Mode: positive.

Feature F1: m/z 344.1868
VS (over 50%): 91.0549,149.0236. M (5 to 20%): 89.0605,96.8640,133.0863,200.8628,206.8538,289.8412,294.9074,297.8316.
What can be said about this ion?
Tentative formulas, best first: C20H26NO4+ (49% of fragment height). Assuming C20H26NO4+: peaks explained: 149.0236 C8H5O3+, 91.0549 C7H7+. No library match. Energy setting: 30.

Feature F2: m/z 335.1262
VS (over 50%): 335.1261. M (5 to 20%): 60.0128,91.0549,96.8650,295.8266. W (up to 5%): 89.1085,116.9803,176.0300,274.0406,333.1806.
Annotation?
Composition C19H20NaO4+; not identified further. This ion alone may not settle the call. Energy setting: 30.

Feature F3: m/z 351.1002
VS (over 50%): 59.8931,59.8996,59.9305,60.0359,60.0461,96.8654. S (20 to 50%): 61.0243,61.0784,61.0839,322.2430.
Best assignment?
Composition C19H20KO4+; not identified further. This ion alone may not settle the call. Much of the strong signal is not assigned to this ion. Energy setting: 30.

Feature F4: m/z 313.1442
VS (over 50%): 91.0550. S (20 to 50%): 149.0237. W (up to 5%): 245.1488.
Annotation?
Likely Benzyl butyl phthalate, CCCCOC(=O)c1ccccc1C(=O)OCc1ccccc1 or a close isomer (C19H20O4, [M+H]+). Class: Benzene and substituted derivatives. Energy setting: 30.
Possible structures for C19H20O4 [M+H]+ (probability): Benzyl butyl phthalate, CCCCOC(=O)c1ccccc1C(=O)OCc1ccccc1 81%; other 19%
Peak assignments: 149.0237 C8H5O3+; 91.0550 C7H7+

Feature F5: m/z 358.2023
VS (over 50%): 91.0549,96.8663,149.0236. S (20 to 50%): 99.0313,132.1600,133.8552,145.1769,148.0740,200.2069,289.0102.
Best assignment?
Composition C21H28NO4+; not identified further. Much of the strong signal is not assigned to this ion. Energy setting: 30.

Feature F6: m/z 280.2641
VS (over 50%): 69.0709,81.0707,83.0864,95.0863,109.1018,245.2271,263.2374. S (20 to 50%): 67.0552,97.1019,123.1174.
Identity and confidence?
Tentatively the lipid FA 18:2 amide (C18H33NO, [M+H]+). Energy setting: 30.
Peak assignments: 263.2374 C18H31O+; 245.2271 C18H29+; 123.1174 C9H15+; 109.1018 C8H13+; 97.1019 C7H13+; 95.0863 C7H11+; 83.0864 C6H11+; 81.0707 C6H9+; 69.0709 C5H9+; 67.0552 C5H7+

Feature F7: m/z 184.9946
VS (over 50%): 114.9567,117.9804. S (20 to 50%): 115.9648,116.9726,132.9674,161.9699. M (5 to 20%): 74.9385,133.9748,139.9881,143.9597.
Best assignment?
Reads as inorganic or metal-containing ion. Energy setting: 30.

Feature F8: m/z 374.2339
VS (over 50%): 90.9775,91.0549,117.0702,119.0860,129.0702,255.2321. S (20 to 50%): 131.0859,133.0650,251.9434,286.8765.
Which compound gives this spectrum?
Tentative composition C22H32NO4+. Much of the strong signal is not assigned to this ion. Energy setting: 30.

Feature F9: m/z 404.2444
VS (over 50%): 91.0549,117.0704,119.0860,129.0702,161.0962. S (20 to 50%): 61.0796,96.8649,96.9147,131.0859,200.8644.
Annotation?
C23H34NO5+; most likely C23H30O5 as [M+NH4]+. No structure assigned. Energy setting: 30.
Possible structures for C23H30O5 [M+NH4]+ (probability): 17-phenyl trinor Prostaglandin E2, O=C(O)CCCC=CCC1C(=O)CC(O)C1C=CC(O)CCc1ccccc1 21%; O=C(O)CCCC=CCC1C2CC(OO2)C1C=CC(O)CCc1ccccc1 4%; 17-phenyl trinor Prostaglandin D2, O=C(O)CCCC=CCC1C(O)CC(=O)C1C=CC(O)CCc1ccccc1 3%; other 72%
Peak assignments: 161.0962 C11H13O+; 131.0859 C10H11+; 129.0702 C10H9+; 119.0860 C9H11+; 117.0704 C9H9+; 91.0549 C7H7+

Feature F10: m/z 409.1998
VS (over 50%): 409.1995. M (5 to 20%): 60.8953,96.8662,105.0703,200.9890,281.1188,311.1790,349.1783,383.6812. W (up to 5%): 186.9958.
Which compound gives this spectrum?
Tentative composition C23H30NaO5+. Energy setting: 30.

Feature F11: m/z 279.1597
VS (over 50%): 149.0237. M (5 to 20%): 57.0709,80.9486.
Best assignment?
C16H23O4+; most likely C16H22O4 as [M+H]+. No structure assigned. Energy setting: 30.
Possible structures for C16H22O4 [M+H]+ (probability): O=C1CCC2(CC1)OOC1(O2)C2CC3CC(C2)CC1C3 5%; Diisobutyl phthalate, CC(C)COC(=O)c1ccccc1C(=O)OCC(C)C 5%; other 90%
Peak assignments: 149.0237 C8H5O3+; 57.0709 C4H9+

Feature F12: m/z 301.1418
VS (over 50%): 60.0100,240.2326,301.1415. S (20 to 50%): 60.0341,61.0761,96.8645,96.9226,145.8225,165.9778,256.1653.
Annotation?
Composition C16H22NaO4+; not identified further. This ion alone may not settle the call. Much of the strong signal is not assigned to this ion. Energy setting: 30.

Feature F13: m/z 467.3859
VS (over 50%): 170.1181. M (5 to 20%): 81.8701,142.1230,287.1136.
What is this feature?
Tentative composition C27H51N2O4+. Energy setting: 30.
Peak assignments: 170.1181 C9H16NO2+; 142.1230 C8H16NO+

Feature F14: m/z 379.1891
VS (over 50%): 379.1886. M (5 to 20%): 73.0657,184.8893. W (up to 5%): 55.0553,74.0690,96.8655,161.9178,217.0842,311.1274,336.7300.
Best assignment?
Tentative composition C22H28NaO4+. Energy setting: 30.

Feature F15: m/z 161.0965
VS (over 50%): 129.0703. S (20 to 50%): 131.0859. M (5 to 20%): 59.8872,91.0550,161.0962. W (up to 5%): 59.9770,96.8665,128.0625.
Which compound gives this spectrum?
Tentative composition C11H13O+. This spectrum alone may not be enough to confirm it. Energy setting: 30.
Possible structures for C11H14O2 [M+H-H2O]+ (probability): 4-methoxy-1,2,3,4-tetrahydronaphthalen-1-ol, COC1CCC(O)c2ccccc21 7%; 1-(methoxymethyl)-2,3-dihydroinden-1-ol, COCC1(O)CCc2ccccc21 4%; other 89%
Peak assignments: 161.0962 precursor; 131.0859 C10H11+; 129.0703 C10H9+; 91.0550 C7H7+

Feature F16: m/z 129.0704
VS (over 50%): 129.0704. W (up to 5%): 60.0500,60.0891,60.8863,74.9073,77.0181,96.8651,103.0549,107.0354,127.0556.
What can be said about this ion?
Tentative composition C10H9+. Energy setting: 30.

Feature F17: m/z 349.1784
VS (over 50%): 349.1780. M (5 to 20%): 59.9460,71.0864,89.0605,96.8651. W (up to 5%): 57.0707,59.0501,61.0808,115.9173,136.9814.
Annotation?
Small ions: 89.0605 C4H9O2+, 71.0864 C5H11+, 57.0707 C4H9+. Formula: undetermined. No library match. Energy setting: 30.

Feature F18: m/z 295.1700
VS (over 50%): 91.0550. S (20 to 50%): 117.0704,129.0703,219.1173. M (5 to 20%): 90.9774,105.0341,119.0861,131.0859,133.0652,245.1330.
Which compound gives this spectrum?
Tentative composition C20H23O2+. Energy setting: 30.
Peak assignments: 245.1330 C19H17+; 219.1173 C17H15+; 133.0652 C9H9O+; 131.0859 C10H11+; 129.0703 C10H9+; 119.0861 C9H11+; 117.0704 C9H9+; 105.0341 C7H5O+; 91.0550 C7H7+

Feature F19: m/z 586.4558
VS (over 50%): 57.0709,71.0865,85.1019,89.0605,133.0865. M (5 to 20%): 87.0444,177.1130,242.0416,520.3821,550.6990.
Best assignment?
Tentatively CCCCCCCCCCCOCCOCCOCCOCCOCCOCCOCCOCCOCCO or a related isomer (C29H60O10, [M+NH4]+). Class: Organooxygen compounds. Energy setting: 30.
Possible structures for C29H60O10 [M+NH4]+ (probability): CCCCCCCCCCCOCCOCCOCCOCCOCCOCCOCCOCCOCCO 52%; other 48%
Peak assignments: 177.1130 C8H17O4+; 133.0865 C6H13O3+; 89.0605 C4H9O2+; 87.0444 C4H7O2+; 85.1019 C6H13+; 71.0865 C5H11+; 57.0709 C4H9+

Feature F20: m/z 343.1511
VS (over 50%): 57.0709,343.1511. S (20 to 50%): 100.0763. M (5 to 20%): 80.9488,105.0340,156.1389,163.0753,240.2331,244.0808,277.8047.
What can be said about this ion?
Small ions: 156.1389 C9H18NO+, 100.0763 C5H10NO+. Formula: undetermined. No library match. Energy setting: 30.

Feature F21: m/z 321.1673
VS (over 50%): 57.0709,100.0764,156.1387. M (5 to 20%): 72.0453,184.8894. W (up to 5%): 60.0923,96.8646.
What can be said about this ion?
Small ions: 100.0764 C5H10NO+, 72.0453 C3H6NO+. Formula: undetermined. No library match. Energy setting: 30.

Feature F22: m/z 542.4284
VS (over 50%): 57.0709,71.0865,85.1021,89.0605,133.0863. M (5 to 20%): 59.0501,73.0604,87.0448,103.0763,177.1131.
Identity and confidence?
Tentatively CCCCCCCCCCCOCCOCCOCCOCCOCCOCCOCCOCCO or a related isomer (C27H56O9, [M+NH4]+). Class: Organooxygen compounds. Energy setting: 30.
Possible structures for C27H56O9 [M+NH4]+ (probability): CCCCCCCCCCCOCCOCCOCCOCCOCCOCCOCCOCCO 59%; other 41%
Peak assignments: 177.1131 C8H17O4+; 133.0863 C6H13O3+; 103.0763 C5H11O2+; 89.0605 C4H9O2+; 87.0448 C4H7O2+; 85.1021 C6H13+; 71.0865 C5H11+; 59.0501 C3H7O+; 57.0709 C4H9+

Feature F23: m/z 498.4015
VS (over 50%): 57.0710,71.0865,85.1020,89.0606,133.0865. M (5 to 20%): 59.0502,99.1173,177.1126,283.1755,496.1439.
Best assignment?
Tentatively CCCCCCCCCCCOCCOCCOCCOCCOCCOCCOCCO or a related isomer (C25H52O8, [M+NH4]+). Energy setting: 30.
Possible structures for C25H52O8 [M+NH4]+ (probability): CCCCCCCCCCOCC(C)OCCOCCOCCOCCOCCOCCO 30%; CCCCCCCCCCCOCCOCCOCCOCCOCCOCCOCCO 12%; other 58%
Peak assignments: 283.1755 C12H27O7+; 177.1126 C8H17O4+; 133.0865 C6H13O3+; 99.1173 C7H15+; 89.0606 C4H9O2+; 85.1020 C6H13+; 71.0865 C5H11+; 59.0502 C3H7O+; 57.0710 C4H9+

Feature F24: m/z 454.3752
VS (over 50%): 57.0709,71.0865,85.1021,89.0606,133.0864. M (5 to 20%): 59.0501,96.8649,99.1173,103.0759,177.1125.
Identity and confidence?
Tentatively CCCCCCCCCCCOCCOCCOCCOCCOCCOCCO or a related isomer (C23H48O7, [M+NH4]+). Energy setting: 30.
Possible structures for C23H48O7 [M+NH4]+ (probability): CCCCCCCCCCCOCCOCCOCCOCCOCCOCCO 38%; CCC(C)CCCCCCCOCCOCCOCCOCCOCCOCCO (in silico) 4%; other 58%
Peak assignments: 177.1125 C8H17O4+; 133.0864 C6H13O3+; 103.0759 C5H11O2+; 99.1173 C7H15+; 89.0606 C4H9O2+; 85.1021 C6H13+; 71.0865 C5H11+; 59.0501 C3H7O+; 57.0709 C4H9+

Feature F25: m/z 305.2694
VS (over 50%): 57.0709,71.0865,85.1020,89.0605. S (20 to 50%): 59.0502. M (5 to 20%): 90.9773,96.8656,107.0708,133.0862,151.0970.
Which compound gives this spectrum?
Tentatively 2-[2-(2-undecoxyethoxy)ethoxy]ethanol, CCCCCCCCCCCOCCOCCOCCO or a related isomer (C17H36O4, [M+H]+). Class: Organooxygen compounds. Energy setting: 30.
Possible structures for C17H36O4 [M+H]+ (probability): 2-[2-(2-undecoxyethoxy)ethoxy]ethanol, CCCCCCCCCCCOCCOCCOCCO 68%; 2-[2-[2-(2-methyldecoxy)ethoxy]ethoxy]ethanol, CCCCCCCCC(C)COCCOCCOCCO 4%; other 28%
Peak assignments: 151.0970 C6H15O4+; 107.0708 C4H11O3+; 85.1020 C6H13+; 71.0865 C5H11+; 59.0502 C3H7O+; 57.0709 C4H9+

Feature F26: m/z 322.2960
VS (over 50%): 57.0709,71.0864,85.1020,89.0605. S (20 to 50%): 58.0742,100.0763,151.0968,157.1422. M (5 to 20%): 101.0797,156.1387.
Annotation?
Tentative composition C17H40NO4+. Class: Organooxygen compounds. Energy setting: 30.
Peak assignments: 156.1387 C9H18NO+; 151.0968 C6H15O4+; 85.1020 C6H13+; 71.0864 C5H11+; 57.0709 C4H9+

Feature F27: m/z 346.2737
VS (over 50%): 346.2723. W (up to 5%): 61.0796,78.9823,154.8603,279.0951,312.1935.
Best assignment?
Composition C20H37NNaO2+; not identified further. This ion alone may not settle the call. Energy setting: 30.

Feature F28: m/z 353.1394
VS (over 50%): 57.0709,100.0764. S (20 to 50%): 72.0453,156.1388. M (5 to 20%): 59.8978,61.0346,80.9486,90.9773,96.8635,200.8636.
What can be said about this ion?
Small ions: 156.1388 C9H18NO+, 100.0764 C5H10NO+, 72.0453 C3H6NO+. Formula: undetermined. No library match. Energy setting: 30.

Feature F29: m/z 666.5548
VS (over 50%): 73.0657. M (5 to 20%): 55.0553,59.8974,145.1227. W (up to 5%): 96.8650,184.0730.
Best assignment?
Small ions: 145.1227 C8H17O2+, 73.0657 C4H9O+. Formula: undetermined. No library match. Energy setting: 30.

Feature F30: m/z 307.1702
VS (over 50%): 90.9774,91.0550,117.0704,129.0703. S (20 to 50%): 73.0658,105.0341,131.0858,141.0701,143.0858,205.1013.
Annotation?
C21H23O2+; most likely C21H22O2 as [M+H]+. No structure assigned. Energy setting: 30.
Peak assignments: 205.1013 C16H13+; 143.0858 C11H11+; 141.0701 C11H9+; 131.0858 C10H11+; 129.0703 C10H9+; 117.0704 C9H9+; 105.0341 C7H5O+; 91.0550 C7H7+; 73.0658 C4H9O+
